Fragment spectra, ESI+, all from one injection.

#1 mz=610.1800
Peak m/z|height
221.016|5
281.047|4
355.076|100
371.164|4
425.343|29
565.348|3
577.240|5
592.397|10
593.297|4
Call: Reads as siloxane background ion. A better scan would help confirm this. RT 9.2 min.

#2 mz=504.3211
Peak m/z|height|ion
319.108|7|C17H20O4P+
375.170|100|C21H28O4P+
431.233|63|C25H36O4P+ loss of C4H11N
487.295|15|C29H44O4P+ loss of NH3
Call: Ion formula probably C29H47NO4P+. RT 9.3 min.
Candidates for C29H43O4P [M+NH4]+, with the chance of each: 39% CC(C)(C)c1cc2c(c(C(C)(C)C)c1)OP(=O)(O)Oc1c(cc(C(C)(C)C)cc1C(C)(C)C)C2; 61% not listed

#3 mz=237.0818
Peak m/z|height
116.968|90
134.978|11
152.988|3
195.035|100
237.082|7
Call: Probably not a sample metabolite as such: calcium adduct ion, CaC8H21O3S+. RT 9.1 min.

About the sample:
Organism or sample type: Mus musculus
Instrument: LTQ Orbitrap Velos
Treatment: mock infection (PBS)
Method: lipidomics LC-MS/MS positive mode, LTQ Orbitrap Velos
Material: lung
Time: 1 days
Dataset: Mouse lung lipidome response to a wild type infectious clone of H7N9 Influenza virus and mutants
